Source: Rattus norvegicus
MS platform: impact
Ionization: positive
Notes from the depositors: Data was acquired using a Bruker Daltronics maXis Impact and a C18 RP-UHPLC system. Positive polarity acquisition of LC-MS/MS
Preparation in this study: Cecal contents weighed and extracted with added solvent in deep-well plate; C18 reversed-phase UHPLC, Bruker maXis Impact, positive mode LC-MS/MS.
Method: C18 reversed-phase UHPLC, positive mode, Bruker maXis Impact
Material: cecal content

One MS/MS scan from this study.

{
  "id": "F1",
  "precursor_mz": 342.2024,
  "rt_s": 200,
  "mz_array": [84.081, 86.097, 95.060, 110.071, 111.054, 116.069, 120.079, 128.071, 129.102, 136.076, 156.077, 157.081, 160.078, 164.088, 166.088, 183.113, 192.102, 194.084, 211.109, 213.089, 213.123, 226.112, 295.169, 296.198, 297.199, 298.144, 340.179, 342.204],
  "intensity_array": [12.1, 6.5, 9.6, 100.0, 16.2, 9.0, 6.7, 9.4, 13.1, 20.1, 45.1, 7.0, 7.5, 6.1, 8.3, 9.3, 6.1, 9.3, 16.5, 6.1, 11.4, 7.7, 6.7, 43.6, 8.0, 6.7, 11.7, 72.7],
  "annotation": ["C5H10N+", "C5H12N+", "C5H7N2+", "C5H8N3+", "", "", "", "C6H10NO2+", "C6H13N2O+", "C8H10NO+", "C6H10N3O2+ (C10H18O3 lost)", "", "", "", "C9H12NO2+ (C7H16N2O3 lost)", "C9H15N2O2+ (C7H13NO3 lost)", "C11H14NO2+ (C5H14N2O3 lost)", "", "C10H15N2O3+ (C6H13NO2 lost)", "", "C10H17N2O3+ (C6H11NO2 lost)", "", "", "C15H26N3O3+ (CH2O2 lost)", "", "", "", "C16H28N3O5+ (precursor)"]
}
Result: Best ion formula, uncertain: C16H28N3O5+. Estimated probability 0.74.
